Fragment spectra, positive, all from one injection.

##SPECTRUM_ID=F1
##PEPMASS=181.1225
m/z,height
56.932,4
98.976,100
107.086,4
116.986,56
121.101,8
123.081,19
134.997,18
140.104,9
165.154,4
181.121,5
Ion formula C11H17O2+; adduct and structure open. Another ion of the same compound would help confirm this. Some main peaks are unassigned, so the spectrum may be mixed. The spectrum may be mixed. Retention 0.1 min. CE 30.

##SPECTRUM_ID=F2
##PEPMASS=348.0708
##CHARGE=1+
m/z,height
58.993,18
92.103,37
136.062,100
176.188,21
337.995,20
Ion formula probably C10H15N5O7P+. Retention 0.1 min. CE 30.
Candidates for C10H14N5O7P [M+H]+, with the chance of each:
0.28 2'-Adenylic acid, Nc1ncnc2c1ncn2C1OC(CO)C(O)C1OP(=O)(O)O
0.72 other

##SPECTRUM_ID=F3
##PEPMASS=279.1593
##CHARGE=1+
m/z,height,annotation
57.071,20,C4H9+
79.999,2,
94.972,2,
98.976,3,
149.023,100,C8H5O3+
167.034,3,
Tentatively Dibutyl phthalate, CCCCOC(=O)c1ccccc1C(=O)OCCCC or a related isomer (C16H22O4, [M+H]+). Class: Benzene and substituted derivatives. Retention 0.2 min. CE 30.
Candidates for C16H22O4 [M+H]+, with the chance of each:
0.55 Dibutyl phthalate, CCCCOC(=O)c1ccccc1C(=O)OCCCC
0.11 Diisobutyl phthalate, CC(C)COC(=O)c1ccccc1C(=O)OCC(C)C
0.34 other

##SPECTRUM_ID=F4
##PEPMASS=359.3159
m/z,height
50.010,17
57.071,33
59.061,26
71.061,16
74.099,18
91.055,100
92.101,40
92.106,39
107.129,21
Ion formula probably C21H43O4+. A better scan would help confirm this. Some main peaks are unassigned, so the spectrum may be mixed. The spectrum may be mixed. Retention 0.1 min. CE 30.

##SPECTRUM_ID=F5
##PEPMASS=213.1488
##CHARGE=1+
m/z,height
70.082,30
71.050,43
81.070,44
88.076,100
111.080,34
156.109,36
Ion formula probably C12H21O3+. A better scan would help confirm this. The spectrum may be mixed. Retention 0.1 min. CE 30.

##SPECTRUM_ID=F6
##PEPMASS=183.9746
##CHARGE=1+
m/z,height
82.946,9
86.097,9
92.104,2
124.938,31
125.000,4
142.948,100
Reads as inorganic or metal-containing ion. Retention 0.2 min. CE 30.

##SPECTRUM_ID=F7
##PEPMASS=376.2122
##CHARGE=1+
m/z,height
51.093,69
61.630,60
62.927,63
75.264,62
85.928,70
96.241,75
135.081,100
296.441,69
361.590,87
Ion formula C21H30NO5+; adduct and structure open. A better scan would help confirm this. Some main peaks are unassigned, so the spectrum may be mixed. The spectrum may be mixed. Retention 0.1 min. CE 30.

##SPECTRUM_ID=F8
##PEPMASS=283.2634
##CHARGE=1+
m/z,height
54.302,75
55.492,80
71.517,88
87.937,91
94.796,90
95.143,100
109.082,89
Ion formula C18H35O2+; adduct and structure open. A better scan would help confirm this. Some main peaks are unassigned, so the spectrum may be mixed. The spectrum may be mixed. Retention 0.1 min. CE 30.

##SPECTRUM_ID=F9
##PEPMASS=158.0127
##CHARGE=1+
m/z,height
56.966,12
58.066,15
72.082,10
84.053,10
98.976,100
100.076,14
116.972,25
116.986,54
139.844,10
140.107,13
Reads as calcium adduct ion (CaC4H8NO3+). A better scan would help confirm this. The spectrum may be mixed. Retention 0.1 min. CE 30.

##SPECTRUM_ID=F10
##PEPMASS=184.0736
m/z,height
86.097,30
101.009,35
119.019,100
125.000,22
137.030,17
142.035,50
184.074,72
Ion formula C5H15NO4P+; adduct and structure open. A better scan would help confirm this. Some main peaks are unassigned, so the spectrum may be mixed. The spectrum may be mixed. Retention 0.1 min. CE 30.

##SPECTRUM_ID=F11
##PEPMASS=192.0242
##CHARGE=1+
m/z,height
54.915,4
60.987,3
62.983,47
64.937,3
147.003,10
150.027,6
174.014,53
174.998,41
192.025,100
Mass differences fit NH3 to 174.998, H2O to 174.014, CH3NO to 147.003, C5H7NO3 to 62.983. No confident formula. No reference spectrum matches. Retention 0.2 min. CE 30.

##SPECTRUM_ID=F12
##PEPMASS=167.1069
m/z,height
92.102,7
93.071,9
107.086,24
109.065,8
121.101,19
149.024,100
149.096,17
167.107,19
Ion formula C10H15O2+; adduct and structure open. Some main peaks are unassigned, so the spectrum may be mixed. The spectrum may be mixed. Retention 0.1 min. CE 30.

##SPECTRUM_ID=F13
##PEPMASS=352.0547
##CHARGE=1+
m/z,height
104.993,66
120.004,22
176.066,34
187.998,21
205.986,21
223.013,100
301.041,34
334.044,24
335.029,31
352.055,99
Mass differences fit NH3 to 335.029, C5H7NO3 to 223.013. No confident formula. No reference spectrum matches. Retention 0.2 min. CE 30.

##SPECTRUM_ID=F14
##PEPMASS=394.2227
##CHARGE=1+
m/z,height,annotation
60.034,28,
92.105,47,
135.080,70,C9H11O+
178.956,28,
209.118,100,C12H17O3+
289.053,31,
Tentatively Bisphenol A bis(2,3-dihydroxypropyl) ether, CC(C)(c1ccc(OCC(O)CO)cc1)c1ccc(OCC(O)CO)cc1 (C21H28O6, [M+NH4]+). Class: Benzene and substituted derivatives. A better scan would help confirm this. Retention 0.1 min. CE 30.
Candidates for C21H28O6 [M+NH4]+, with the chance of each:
0.64 Bisphenol A bis(2,3-dihydroxypropyl) ether, CC(C)(c1ccc(OCC(O)CO)cc1)c1ccc(OCC(O)CO)cc1
0.36 other

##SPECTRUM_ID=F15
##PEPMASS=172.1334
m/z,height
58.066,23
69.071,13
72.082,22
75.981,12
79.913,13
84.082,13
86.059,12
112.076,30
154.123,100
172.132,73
Mass differences fit H2O to 154.123. Formula candidates: C9H18NO2+ 0.90. The first would be C9H17NO2 as [M+H]+. Assuming C9H18NO2+: peaks explained: 154.123 C9H16NO+, 112.076 C6H10NO+, 84.082 C5H10N+, 72.082 C4H10N+, 69.071 C5H9+, 58.066 C3H8N+. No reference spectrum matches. Retention 0.1 min. CE 30.

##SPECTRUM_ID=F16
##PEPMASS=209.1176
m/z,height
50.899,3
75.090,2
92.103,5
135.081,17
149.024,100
Ion formula C12H17O3+; adduct and structure open. Possibly formed in the source. Some main peaks are unassigned, so the spectrum may be mixed. The spectrum may be mixed. Retention 0.1 min. CE 30.

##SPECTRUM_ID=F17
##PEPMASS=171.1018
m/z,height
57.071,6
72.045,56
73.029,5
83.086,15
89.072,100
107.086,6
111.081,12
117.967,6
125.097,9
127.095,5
Ion formula C9H15O3+; adduct and structure open. A better scan would help confirm this. The spectrum may be mixed. Retention 0.1 min. CE 30.

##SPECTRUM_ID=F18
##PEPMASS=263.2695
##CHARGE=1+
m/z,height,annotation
62.968,13,
119.019,18,
129.862,17,
132.138,100,C7H18NO+
164.930,30,
Ion formula probably C14H35N2O2+. A better scan would help confirm this. The spectrum may be mixed. Retention 0.1 min. CE 30.

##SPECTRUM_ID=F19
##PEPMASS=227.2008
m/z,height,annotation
59.890,45,
60.904,48,
95.086,76,C7H11+
109.102,100,C8H13+
121.102,58,C9H13+
123.081,69,C8H11O+
157.039,52,
186.186,65,
Ion formula probably C14H27O2+. The spectrum may be mixed. Retention 0.1 min. CE 30.
Candidates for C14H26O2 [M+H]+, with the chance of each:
0.27 7E-Dodecenyl acetate, CCCCC=CCCCCCCOC(C)=O
0.23 8E-Dodecenyl acetate, CCCC=CCCCCCCCOC(C)=O
0.04 1-(2,2-dimethyloxan-4-yl)heptan-1-one, CCCCCCC(=O)C1CCOC(C)(C)C1
0.03 CC(C)C12CCC(C)(CC1)C(CO)C2CO
0.43 other

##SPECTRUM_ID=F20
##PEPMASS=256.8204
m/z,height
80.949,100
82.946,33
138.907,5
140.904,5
Reads as inorganic or metal-containing ion. Retention 0.2 min. CE 30.

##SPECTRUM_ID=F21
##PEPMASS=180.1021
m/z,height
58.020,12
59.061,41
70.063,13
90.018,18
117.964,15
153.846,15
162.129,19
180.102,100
Ion formula probably C10H14NO2+. Some main peaks are unassigned, so the spectrum may be mixed. The spectrum may be mixed. Retention 0.1 min. CE 30.

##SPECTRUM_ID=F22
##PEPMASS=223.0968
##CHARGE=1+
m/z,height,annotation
74.100,14,
149.024,100,C8H5O3+
Ion C12H15O4+, likely [M+H]+ of C12H14O4; structure open. A better scan would help confirm this. The spectrum may be mixed. Retention 0.2 min. CE 30.
Candidates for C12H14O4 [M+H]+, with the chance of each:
0.39 Diethyl phthalate, CCOC(=O)c1ccccc1C(=O)OCC
0.20 Monobutyl phthalate, CCCCOC(=O)c1ccccc1C(=O)O
0.41 other

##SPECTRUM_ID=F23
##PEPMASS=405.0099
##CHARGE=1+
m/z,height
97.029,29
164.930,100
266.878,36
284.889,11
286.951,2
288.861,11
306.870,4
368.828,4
Ion formula probably C9H15N2O12P2+. Some main peaks are unassigned, so the spectrum may be mixed. Retention 0.2 min. CE 30.

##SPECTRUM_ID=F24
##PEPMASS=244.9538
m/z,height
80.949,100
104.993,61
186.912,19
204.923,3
Reads as inorganic or metal-containing ion. Retention 0.2 min. CE 30.

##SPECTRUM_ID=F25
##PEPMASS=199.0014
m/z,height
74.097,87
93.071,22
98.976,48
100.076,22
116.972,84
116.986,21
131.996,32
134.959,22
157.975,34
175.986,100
Reads as inorganic or metal-containing ion. The spectrum may be mixed. Retention 0.1 min. CE 30.

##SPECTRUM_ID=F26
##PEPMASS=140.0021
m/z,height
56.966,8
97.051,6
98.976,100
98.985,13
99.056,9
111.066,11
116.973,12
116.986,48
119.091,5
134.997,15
Reads as inorganic or metal-containing ion. A better scan would help confirm this. The spectrum may be mixed. Retention 0.1 min. CE 30.

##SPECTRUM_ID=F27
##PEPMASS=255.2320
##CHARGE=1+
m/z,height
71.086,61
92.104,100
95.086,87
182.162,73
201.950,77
Ion formula probably C16H31O2+. Some main peaks are unassigned, so the spectrum may be mixed. The spectrum may be mixed. Retention 0.1 min. CE 30.

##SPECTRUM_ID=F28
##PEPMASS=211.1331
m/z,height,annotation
63.954,52,
81.071,54,C6H9+
92.103,60,
95.086,78,C7H11+
96.884,46,
107.085,59,
151.112,100,C10H15O+
Ion formula probably C12H19O3+. The spectrum may be mixed. Retention 0.1 min. CE 30.
Candidates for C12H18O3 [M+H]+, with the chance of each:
0.14 [(2E,6E)-3,7-dimethyl-8-oxoocta-2,6-dienyl] acetate, CC(=O)OCC=C(C)CCC=C(C)C=O
0.08 (1,7,7-trimethyl-5-oxo-2-bicyclo[2.2.1]heptanyl) acetate, CC(=O)OC1CC2C(=O)CC1(C)C2(C)C
0.04 methyl 1,3-dimethyl-5-oxobicyclo[2.2.2]octane-2-carboxylate, COC(=O)C1C(C)C2CCC1(C)CC2=O
0.74 other

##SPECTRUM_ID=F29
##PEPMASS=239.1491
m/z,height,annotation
89.060,100,C4H9O2+
89.126,23,
123.082,35,C8H11O+
128.915,27,
155.903,25,
198.022,21,
Tentatively pentaethylene glycol, OCCOCCOCCOCCOCCO (C10H22O6, [M+H]+). The spectrum may be mixed. Retention 0.1 min. CE 30.
Candidates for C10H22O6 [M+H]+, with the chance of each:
0.57 pentaethylene glycol, OCCOCCOCCOCCOCCO
0.43 other

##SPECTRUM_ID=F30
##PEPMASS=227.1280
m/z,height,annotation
93.071,41,C7H9+
95.086,47,C7H11+
109.102,60,C8H13+
121.102,89,C9H13+
123.081,100,C8H11O+
144.033,52,
Ion C12H19O4+, likely [M+H]+ of C12H18O4; structure open. The spectrum may be mixed. Retention 0.1 min. CE 30.

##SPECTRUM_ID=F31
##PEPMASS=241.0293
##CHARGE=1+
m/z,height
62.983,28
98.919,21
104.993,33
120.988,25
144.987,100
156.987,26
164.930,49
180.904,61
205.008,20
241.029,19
Reads as inorganic or metal-containing ion. Retention 0.2 min. CE 30.

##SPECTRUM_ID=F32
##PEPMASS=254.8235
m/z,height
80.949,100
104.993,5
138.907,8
Reads as inorganic or metal-containing ion. Retention 0.2 min. CE 30.

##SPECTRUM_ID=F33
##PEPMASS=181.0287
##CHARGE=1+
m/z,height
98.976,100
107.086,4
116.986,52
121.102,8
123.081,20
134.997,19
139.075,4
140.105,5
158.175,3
Reads as inorganic or metal-containing ion. Retention 0.2 min. CE 30.

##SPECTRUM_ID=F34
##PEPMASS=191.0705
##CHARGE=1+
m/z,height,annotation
62.983,7,
63.936,3,
65.972,3,
92.104,5,
117.976,4,
121.029,4,C7H5O2+
149.023,100,C8H5O3+
150.014,9,
150.026,4,
173.030,26,
Ion formula probably C11H11O3+. The spectrum may be mixed. Retention 0.2 min. CE 30.
Candidates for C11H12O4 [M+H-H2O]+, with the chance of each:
0.12 2-propoxycarbonylbenzoic acid, CCCOC(=O)c1ccccc1C(=O)O
0.88 other

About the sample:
Species: Homo sapiens
Mass spectrometer: Thermo Q Exactive Orbitrap
Extract: methanol
Material: melanoma cells
Method: positive ion mode, C18 reversed phase
Strain: A375
Sample: chromatography: Reversed phase; Phenomenex Kinetex C18 (30 x 2.1mm,1.7 um)
Project: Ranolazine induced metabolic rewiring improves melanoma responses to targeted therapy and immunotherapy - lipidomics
